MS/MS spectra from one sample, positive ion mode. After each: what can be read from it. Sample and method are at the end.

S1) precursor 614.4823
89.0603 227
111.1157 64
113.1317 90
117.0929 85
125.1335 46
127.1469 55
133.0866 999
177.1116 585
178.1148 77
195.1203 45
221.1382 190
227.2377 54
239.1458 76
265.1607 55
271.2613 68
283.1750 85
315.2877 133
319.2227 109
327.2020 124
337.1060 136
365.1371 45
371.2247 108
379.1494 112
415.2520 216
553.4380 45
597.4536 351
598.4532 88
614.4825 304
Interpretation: Ion formula C31H68NO10+; adduct and structure open. Class: Organooxygen compounds. Estimated probability 0.98. Observed at 7.4 min.
Fragment ions: 89.0603 C4H9O2+ | 111.1157 C8H15+ | 113.1317 C8H17+ | 127.1469 C9H19+ | 177.1116 C8H17O4+ | 221.1382 C10H21O5+ | 271.2613 C17H35O2+ | 283.1750 C12H27O7+ | 315.2877 C19H39O3+ | 327.2020 C14H31O8+ | 371.2247 C16H35O9+ | 415.2520 C18H39O10+ | 597.4536 C31H65O10+ | 598.4532 C30H64NO10+ | 614.4825 C31H68NO10+ precursor

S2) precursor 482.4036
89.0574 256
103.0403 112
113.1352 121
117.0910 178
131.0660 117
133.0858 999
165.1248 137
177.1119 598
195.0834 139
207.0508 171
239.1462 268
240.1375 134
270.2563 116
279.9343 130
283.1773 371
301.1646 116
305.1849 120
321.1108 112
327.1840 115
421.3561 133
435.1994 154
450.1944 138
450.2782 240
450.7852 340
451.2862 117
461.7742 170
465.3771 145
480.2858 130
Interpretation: Ion formula C25H56NO7+; adduct and structure open. A better scan would help confirm this. Much of the strong signal is not assigned to this ion. Observed at 7.4 min.

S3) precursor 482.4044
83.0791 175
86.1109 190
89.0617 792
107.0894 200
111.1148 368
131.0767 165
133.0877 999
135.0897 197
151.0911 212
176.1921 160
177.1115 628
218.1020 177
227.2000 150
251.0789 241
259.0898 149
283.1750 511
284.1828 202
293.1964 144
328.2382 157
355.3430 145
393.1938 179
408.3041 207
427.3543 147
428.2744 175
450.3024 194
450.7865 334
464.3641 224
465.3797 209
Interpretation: Ion formula C25H56NO7+; adduct and structure open. A better scan would help confirm this. Much of the strong signal is not assigned to this ion. Observed at 7.4 min.

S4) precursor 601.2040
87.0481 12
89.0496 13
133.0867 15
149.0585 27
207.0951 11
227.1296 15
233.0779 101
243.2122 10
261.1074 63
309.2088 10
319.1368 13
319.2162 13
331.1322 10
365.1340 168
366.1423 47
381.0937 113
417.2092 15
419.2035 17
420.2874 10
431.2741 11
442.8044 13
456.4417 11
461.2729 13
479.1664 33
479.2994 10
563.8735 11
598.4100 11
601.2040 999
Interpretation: Ion formula probably C32H34NaO10+. A better scan would help confirm this. Estimated probability 0.81. Observed at 7.4 min.
Fragment ions: 149.0585 C9H9O2+ | 233.0779 C11H14NaO4+ | 331.1322 C22H19O3+ | 365.1340 C20H22NaO5+ | 366.1423 C20H23NaO5+• | 381.0937 C19H18NaO7+

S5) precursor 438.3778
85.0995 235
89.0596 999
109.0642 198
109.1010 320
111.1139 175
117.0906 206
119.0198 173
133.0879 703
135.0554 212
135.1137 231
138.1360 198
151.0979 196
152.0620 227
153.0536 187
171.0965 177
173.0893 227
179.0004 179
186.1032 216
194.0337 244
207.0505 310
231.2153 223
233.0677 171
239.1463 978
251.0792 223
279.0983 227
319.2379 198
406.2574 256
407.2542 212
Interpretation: Ion formula probably C23H52NO6+. A better scan would help confirm this. Much of the strong signal is not assigned to this ion. Observed at 7.5 min.

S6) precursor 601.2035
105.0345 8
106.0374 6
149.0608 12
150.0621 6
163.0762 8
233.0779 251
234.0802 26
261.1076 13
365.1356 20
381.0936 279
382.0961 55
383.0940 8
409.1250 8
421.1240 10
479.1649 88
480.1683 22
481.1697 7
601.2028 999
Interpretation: Ion formula probably C32H34NaO10+. A better scan would help confirm this. Estimated probability 0.75. Observed at 7.5 min.
Fragment ions: 233.0779 C11H14NaO4+ | 261.1076 C13H18NaO4+ | 381.0936 C19H18NaO7+ | 479.1649 C25H28NaO8+ | 601.2028 C32H34NaO10+ precursor

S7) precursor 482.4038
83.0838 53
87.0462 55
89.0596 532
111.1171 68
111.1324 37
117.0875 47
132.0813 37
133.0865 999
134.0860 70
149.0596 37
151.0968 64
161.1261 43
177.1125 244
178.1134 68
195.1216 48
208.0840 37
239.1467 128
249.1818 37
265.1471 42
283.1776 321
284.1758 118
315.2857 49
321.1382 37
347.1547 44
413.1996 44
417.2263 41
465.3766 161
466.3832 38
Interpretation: Likely formula C25H52O7 ([M+NH4]+, ion C25H56NO7+). Class: Organooxygen compounds. A better scan would help confirm this. Estimated probability 0.92. Observed at 7.5 min.
Fragment ions: 111.1171 C8H15+ | 151.0968 C6H15O4+ | 195.1216 C8H19O5+ | 465.3766 C25H53O7+
Chance of each structure for C25H52O7 [M+NH4]+: 0.16 CCCCCCCCCCCCCOCCOCCOCCOCCOCCOCCO | 0.12 CC(C)CCCCCCCCCCOCCOCCOCCOCCOCCOCCO | 0.72 something else

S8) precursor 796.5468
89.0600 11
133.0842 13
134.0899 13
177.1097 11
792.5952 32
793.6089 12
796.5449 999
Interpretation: Ion formula probably C44H79NO9P+. A better scan would help confirm this. Observed at 7.5 min.

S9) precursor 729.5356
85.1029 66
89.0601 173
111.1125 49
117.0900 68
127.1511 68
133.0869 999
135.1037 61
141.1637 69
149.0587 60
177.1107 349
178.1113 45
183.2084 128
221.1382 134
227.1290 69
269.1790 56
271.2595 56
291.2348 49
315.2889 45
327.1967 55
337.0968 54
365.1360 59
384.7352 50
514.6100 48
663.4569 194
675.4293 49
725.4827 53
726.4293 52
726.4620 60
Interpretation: Ion formula probably C37H77O13+. Observed at 7.5 min.

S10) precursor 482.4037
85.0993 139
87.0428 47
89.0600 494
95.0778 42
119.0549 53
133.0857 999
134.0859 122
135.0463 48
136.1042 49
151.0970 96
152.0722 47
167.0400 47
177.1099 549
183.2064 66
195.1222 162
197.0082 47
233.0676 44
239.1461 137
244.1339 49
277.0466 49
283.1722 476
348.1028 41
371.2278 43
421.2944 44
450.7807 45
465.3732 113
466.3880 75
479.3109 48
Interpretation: Likely formula C25H52O7 ([M+NH4]+, ion C25H56NO7+). Class: Organooxygen compounds. A better scan would help confirm this. Estimated probability 0.92. Observed at 7.5 min.
Fragment ions: 87.0428 C4H7O2+ | 151.0970 C6H15O4+ | 195.1222 C8H19O5+
Chance of each structure for C25H52O7 [M+NH4]+: 0.16 CCCCCCCCCCCCCOCCOCCOCCOCCOCCOCCO | 0.12 CC(C)CCCCCCCCCCOCCOCCOCCOCCOCCOCCO | 0.72 something else

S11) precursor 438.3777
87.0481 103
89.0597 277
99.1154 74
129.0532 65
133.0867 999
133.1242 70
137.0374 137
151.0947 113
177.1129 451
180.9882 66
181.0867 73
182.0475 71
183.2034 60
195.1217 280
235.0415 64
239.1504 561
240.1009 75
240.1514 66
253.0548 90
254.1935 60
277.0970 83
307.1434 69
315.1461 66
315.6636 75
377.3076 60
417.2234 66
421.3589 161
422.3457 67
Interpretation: Likely formula C23H48O6 ([M+NH4]+, ion C23H52NO6+). Observed at 7.6 min.

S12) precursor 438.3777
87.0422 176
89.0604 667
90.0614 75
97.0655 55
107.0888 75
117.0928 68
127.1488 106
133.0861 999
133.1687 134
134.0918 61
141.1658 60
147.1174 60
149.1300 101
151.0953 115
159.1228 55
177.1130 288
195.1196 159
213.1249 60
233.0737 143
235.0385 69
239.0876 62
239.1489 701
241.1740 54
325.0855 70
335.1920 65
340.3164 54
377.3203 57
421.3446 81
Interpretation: Likely formula C23H48O6 ([M+NH4]+, ion C23H52NO6+). Class: Organooxygen compounds. Estimated probability 0.79. Observed at 7.6 min.
Fragment ions: 147.1174 C11H15+ | 151.0953 C6H15O4+ | 239.1489 C10H23O6+
Chance of each structure for C23H48O6 [M+NH4]+: 0.38 2-[2-[2-[2-(2-tridecoxyethoxy)ethoxy]ethoxy]ethoxy]ethanol, CCCCCCCCCCCCCOCCOCCOCCOCCOCCO | 0.62 something else

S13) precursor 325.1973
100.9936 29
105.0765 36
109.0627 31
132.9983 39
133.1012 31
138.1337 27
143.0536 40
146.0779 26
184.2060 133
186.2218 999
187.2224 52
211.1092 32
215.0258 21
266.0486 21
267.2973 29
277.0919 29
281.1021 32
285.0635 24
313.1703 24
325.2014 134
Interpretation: Ion formula C16H30NaO5+; adduct and structure open. This ion alone may not settle the call. Much of the strong signal is not assigned to this ion. Observed at 7.7 min.

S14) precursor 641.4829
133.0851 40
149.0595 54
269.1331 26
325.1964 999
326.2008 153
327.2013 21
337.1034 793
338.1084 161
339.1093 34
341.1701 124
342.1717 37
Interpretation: Ion formula probably C33H69O11+. A better scan would help confirm this. Observed at 7.7 min.

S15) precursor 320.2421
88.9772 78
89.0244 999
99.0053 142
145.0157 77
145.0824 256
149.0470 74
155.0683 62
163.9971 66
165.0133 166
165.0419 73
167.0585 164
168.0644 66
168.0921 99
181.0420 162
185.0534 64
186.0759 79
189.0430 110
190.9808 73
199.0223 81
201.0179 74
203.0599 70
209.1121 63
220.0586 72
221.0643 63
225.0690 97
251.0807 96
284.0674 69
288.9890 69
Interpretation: Ion formula probably C16H34NO5+. A better scan would help confirm this. Observed at 7.8 min.

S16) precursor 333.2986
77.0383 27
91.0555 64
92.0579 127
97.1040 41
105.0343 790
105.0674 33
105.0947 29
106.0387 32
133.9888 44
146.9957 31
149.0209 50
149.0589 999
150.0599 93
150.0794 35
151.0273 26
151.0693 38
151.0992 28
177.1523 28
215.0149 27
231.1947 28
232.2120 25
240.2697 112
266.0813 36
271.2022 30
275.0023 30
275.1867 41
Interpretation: Ion formula probably C19H41O4+. A better scan would help confirm this. Observed at 7.8 min.

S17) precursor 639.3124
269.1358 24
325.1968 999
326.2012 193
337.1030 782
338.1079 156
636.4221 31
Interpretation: Formula candidates: C34H48NaO10+ (91% of fragment height). Observed at 7.8 min.

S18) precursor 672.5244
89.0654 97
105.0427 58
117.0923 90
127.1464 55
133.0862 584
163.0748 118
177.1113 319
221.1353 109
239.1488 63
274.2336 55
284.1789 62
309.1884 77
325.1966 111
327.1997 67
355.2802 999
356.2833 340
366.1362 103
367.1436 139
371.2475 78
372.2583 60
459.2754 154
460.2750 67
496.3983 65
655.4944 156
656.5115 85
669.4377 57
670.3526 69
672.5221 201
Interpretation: Ion formula probably C34H74NO11+. A better scan would help confirm this. Observed at 7.8 min.

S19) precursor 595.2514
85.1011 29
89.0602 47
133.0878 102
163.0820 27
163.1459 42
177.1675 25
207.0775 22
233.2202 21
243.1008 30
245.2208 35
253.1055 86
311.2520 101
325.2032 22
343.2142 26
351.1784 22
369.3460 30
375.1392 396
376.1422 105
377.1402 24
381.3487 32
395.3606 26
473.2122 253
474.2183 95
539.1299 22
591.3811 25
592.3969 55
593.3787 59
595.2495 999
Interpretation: Ion formula probably C31H40NaO10+. A better scan would help confirm this. Estimated probability 0.78. Observed at 7.9 min.
Fragment ions: 85.1011 C6H13+ | 89.0602 C4H9O2+ | 207.0775 C13H12NaO+ | 243.1008 C15H15O3+ | 253.1055 C13H17O5+ | 375.1392 C18H24NaO7+ | 377.1402 C14H26NaO10+ | 473.2122 C24H34NaO8+ | 595.2495 C31H40NaO10+ precursor

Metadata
Organism: Homo sapiens
Acquired on: maXis
Study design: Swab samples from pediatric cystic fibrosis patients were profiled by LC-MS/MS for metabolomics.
Clinical group: pediatric cystic fibrosis
Method: maXis LC-MS/MS
Project: Pediatric CF samples
Tags: Cystic fibrosis, pediatric
